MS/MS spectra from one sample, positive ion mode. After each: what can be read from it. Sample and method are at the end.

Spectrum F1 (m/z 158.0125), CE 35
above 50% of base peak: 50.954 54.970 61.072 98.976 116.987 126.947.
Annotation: Likely inorganic or metal-containing ion. Estimated probability 0.65. tR 13.6 min.

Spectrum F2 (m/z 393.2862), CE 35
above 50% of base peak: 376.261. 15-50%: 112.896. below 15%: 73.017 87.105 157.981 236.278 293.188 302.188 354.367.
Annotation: Best ion formula, uncertain: C21H37N4O3+. This scan alone may not settle the call. Estimated probability 0.79. tR 13.6 min.
Assigned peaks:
  293.188: C16H25N2O3+
  376.261: C21H34N3O3+

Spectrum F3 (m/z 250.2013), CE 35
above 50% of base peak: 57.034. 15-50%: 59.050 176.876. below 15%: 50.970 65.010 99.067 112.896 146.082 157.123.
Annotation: Best ion formula, uncertain: C12H28NO4+. Estimated probability 0.67. tR 13.6 min.
Assigned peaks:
  57.034: C3H5O+
  59.050: C3H7O+
  157.123: C9H17O2+
Candidates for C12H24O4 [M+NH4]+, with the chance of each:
  C=CCOCC(C)OCC(C)OCC(C)O, p=31%
  2-[2-(2-prop-2-enoxypropoxy)propoxy]propan-1-ol, C=CCOC(C)COC(C)COC(C)CO, p=5%
  none of these, p=64%

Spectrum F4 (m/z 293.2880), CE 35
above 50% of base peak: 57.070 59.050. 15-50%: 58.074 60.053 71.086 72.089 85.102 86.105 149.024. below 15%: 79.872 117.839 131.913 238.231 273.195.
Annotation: Ion C16H38NO3+, likely [M+NH4]+ of C16H34O3; structure open. The selected precursor is its M+1 isotope peak. Estimated probability 0.89. tR 13.6 min.

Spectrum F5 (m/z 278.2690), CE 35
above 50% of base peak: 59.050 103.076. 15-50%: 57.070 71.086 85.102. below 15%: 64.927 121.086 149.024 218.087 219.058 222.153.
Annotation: Tentatively 1-[2-(2-methoxyethoxy)ethoxy]decane, CCCCCCCCCCOCCOCCOC or a related isomer (C15H32O3, [M+NH4]+). Estimated probability 0.52. tR 13.6 min.
Assigned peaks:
  57.070: C4H9+
  59.050: C3H7O+
  71.086: C5H11+
  85.102: C6H13+
  103.076: C5H11O2+
  121.086: C5H13O3+
Candidates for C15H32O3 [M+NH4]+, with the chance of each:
  1-[2-(2-methoxyethoxy)ethoxy]decane, CCCCCCCCCCOCCOCCOC, p=52%
  2-(1-decoxypropan-2-yloxy)ethanol, CCCCCCCCCCOCC(C)OCCO, p=4%
  none of these, p=44%

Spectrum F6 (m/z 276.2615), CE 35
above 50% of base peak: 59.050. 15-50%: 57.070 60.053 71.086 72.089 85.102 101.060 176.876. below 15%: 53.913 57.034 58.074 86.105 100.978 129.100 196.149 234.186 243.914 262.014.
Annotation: Ion C16H35O3+, likely [M+H]+ of C16H34O3; structure open. The selected precursor is its M+1 isotope peak. Estimated probability 0.92. tR 13.6 min.

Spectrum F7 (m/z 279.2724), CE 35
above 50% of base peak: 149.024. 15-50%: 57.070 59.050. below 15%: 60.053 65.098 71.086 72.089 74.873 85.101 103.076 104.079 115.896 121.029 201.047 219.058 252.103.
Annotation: The ion is C15H36NO3+. The selected precursor is its M+1 isotope peak. The spectrum may be mixed. tR 13.6 min.

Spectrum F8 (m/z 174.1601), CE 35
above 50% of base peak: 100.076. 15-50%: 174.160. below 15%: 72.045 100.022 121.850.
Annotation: Ion C8H20N3O+, likely [M+H]+ of C8H19N3O; structure open. Estimated probability 0.86. tR 13.6 min.
Assigned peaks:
  72.045: C3H6NO+
  100.076: C5H10NO+
  174.160: C8H20N3O+ (precursor)

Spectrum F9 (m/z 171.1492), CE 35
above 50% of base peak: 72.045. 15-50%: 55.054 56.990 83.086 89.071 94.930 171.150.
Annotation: [M+H]+ of C9H18N2O; best candidate, uncertain: 3-Cyclohexyl-1,1-dimethylurea, CN(C)C(=O)NC1CCCCC1. Estimated probability 0.59. tR 13.6 min.
Assigned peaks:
  55.054: C4H7+
  72.045: C3H6NO+
  83.086: C6H11+
  89.071: C3H9N2O+
  171.150: C9H19N2O+ (precursor)
Candidates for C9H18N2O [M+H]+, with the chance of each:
  3-Cyclohexyl-1,1-dimethylurea, CN(C)C(=O)NC1CCCCC1, p=59%
  N,N,4,4,6-pentamethyl-5,6-dihydro-1,3-oxazin-2-amine, CC1CC(C)(C)N=C(N(C)C)O1, p=5%
  none of these, p=36%

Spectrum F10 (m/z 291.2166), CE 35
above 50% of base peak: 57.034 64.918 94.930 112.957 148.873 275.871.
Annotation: Best ion formula, uncertain: C15H31O5+. Much of the strong signal is not assigned to this ion. tR 13.7 min.

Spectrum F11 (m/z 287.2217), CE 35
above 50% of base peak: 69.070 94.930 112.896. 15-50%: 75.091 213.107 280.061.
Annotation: The ion is C16H31O4+. This scan alone may not settle the call. Much of the strong signal is not assigned to this ion. tR 13.7 min.

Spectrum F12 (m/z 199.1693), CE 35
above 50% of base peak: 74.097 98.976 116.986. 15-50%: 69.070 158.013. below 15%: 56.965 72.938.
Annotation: Best ion formula, uncertain: C12H23O2+. Much of the strong signal is not assigned to this ion. The spectrum may be mixed. tR 13.7 min.

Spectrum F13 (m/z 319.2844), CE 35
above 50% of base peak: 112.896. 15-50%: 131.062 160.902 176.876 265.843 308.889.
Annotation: Best ion formula, uncertain: C18H39O4+. This ion alone may not settle the call. Much of the strong signal is not assigned to this ion. tR 13.7 min.

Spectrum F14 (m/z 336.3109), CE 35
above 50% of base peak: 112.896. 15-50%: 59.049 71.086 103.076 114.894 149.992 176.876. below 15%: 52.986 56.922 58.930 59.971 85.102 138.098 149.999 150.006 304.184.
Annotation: Ion C18H42NO4+, likely [M+NH4]+ of C18H38O4; structure open. Much of the strong signal is not assigned to this ion. tR 13.7 min.

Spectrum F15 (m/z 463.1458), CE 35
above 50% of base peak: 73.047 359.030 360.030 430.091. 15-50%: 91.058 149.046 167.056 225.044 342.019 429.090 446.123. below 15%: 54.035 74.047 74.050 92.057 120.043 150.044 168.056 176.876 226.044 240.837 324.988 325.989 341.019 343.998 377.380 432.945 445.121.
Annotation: Likely siloxane background ion. Estimated probability 0.95. tR 13.7 min.

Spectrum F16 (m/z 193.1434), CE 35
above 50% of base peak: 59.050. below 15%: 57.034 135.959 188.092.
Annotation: Ion C9H21O4+, likely [M+H]+ of C9H20O4; structure open. Estimated probability 0.72. tR 13.7 min.
Assigned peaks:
  57.034: C3H5O+
  59.050: C3H7O+
Candidates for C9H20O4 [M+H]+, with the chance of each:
  2-[2-(2-hydroxypropoxy)propoxy]propan-1-ol, CC(O)COC(C)COC(C)CO, p=30%
  3-[3-(3-hydroxypropoxy)propoxy]propan-1-ol, OCCCOCCCOCCCO, p=10%
  CC(CO)OCCCOCCCO (in silico), p=3%
  none of these, p=57%

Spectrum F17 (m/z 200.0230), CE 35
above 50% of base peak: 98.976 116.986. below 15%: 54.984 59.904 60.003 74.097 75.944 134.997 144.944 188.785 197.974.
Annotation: Likely inorganic or metal-containing ion. Estimated probability 0.80. tR 13.7 min.

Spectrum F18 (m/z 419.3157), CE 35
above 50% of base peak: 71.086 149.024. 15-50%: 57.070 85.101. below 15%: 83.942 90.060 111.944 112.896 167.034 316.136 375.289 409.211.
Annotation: Candidate ion formulas, none certain: C26H43O4+, score 0.78. Under C26H43O4+: peaks explained: 167.034 C8H7O4+, 149.024 C8H5O3+, 85.101 C6H13+, 71.086 C5H11+, 57.070 C4H9+. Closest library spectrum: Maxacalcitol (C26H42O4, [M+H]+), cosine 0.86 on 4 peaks; too weak to name it. tR 13.7 min.

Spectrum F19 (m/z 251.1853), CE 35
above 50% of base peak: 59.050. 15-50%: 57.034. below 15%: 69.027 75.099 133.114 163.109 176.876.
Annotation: [M+H]+ of C12H26O5; best candidate, uncertain: Tetrapropylene glycol, CC(O)COC(C)COC(C)COC(C)CO. Estimated probability 0.52. tR 13.7 min.
Assigned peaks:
  57.034: C3H5O+
  59.050: C3H7O+
Candidates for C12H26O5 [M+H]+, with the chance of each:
  Tetrapropylene glycol, CC(O)COC(C)COC(C)COC(C)CO, p=52%
  CC(O)COC(C)COCC(C)OCC(C)O, p=6%
  1-[2-[2-(2-hydroxypropoxy)propoxy]propoxy]propan-2-ol, CC(O)COCC(C)OCC(C)OCC(C)O, p=5%
  CC(O)COCC(C)OC(C)COCC(C)O, p=5%
  3-[3-[3-(3-hydroxypropoxy)propoxy]propoxy]propan-1-ol, OCCCOCCCOCCCOCCCO, p=5%
  none of these, p=27%

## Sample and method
Source: Vibrio cholerae
Instrument: Thermo Fusion Orbitrap
Sample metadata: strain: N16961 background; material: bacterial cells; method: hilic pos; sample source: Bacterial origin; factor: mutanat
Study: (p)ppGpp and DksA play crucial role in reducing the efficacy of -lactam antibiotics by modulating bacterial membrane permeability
